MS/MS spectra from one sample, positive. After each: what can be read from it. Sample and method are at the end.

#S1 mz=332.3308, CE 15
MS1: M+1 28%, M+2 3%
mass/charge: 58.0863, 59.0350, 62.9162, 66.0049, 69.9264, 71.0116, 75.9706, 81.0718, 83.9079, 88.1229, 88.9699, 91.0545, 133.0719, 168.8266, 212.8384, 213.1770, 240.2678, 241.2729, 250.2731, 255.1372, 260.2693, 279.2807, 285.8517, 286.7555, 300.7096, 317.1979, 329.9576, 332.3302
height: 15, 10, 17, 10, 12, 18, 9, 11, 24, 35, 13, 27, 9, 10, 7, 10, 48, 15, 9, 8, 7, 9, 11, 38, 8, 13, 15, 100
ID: Tentatively Benzyl-dimethyl-tetradecylammonium, CCCCCCCCCCCCCC[N+](C)(C)Cc1ccccc1 or a related isomer (C23H42N, [M]+). Much of the strong signal is not assigned to this ion. Elutes at 636 s.

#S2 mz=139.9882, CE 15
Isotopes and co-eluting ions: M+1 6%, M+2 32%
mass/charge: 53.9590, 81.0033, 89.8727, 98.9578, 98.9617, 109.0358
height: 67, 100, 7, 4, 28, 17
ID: Reads as inorganic or metal-containing ion. This scan alone may not settle the call. Elutes at 643 s.

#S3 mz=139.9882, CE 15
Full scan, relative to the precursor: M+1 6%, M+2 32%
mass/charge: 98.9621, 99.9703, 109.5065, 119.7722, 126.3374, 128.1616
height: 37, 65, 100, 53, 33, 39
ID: Reads as inorganic or metal-containing ion. This scan alone may not settle the call. Elutes at 644 s.

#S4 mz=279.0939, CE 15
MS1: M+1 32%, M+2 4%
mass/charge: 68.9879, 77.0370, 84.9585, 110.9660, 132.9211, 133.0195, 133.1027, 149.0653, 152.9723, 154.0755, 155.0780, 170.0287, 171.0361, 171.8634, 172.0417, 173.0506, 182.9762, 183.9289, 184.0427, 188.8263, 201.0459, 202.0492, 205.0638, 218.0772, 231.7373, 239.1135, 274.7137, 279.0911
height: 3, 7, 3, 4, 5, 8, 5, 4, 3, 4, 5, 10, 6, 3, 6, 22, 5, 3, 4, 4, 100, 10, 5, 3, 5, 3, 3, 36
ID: Tentatively Triphenylphosphine oxide, O=P(c1ccccc1)(c1ccccc1)c1ccccc1 (C18H15OP, [M+H]+). Class: Benzene and substituted derivatives. Elutes at 646 s.
Chance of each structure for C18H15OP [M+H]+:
66% Triphenylphosphine oxide, O=P(c1ccccc1)(c1ccccc1)c1ccccc1
34% other
Assigned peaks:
279.0911 = C18H16OP+ (precursor)
201.0459 = C12H10OP+ (loss of C6H6)

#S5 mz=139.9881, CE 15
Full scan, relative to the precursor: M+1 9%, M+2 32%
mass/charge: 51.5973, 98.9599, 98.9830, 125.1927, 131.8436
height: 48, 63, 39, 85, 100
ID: Reads as inorganic or metal-containing ion. This scan alone may not settle the call. Elutes at 647 s.

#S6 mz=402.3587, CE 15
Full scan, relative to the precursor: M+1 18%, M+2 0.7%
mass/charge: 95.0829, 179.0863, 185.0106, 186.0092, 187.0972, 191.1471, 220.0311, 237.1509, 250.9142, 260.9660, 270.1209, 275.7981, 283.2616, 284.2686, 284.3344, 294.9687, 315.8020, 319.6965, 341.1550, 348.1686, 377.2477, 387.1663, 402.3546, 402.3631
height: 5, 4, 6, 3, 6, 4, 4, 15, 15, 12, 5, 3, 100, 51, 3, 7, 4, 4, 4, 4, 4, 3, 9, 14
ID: Candidate ion formulas, none certain: C23H48NO4+ (score 0.37, explains 43%). Elutes at 647 s.

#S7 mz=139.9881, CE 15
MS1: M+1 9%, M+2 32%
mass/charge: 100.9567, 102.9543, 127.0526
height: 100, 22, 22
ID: Reads as inorganic or metal-containing ion. This scan alone may not settle the call. Elutes at 648 s.

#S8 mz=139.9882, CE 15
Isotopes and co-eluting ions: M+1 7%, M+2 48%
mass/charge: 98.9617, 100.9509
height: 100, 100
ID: Reads as inorganic or metal-containing ion. This scan alone may not settle the call. Elutes at 652 s.

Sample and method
Acquired on: Waters SYNAPT G2-S
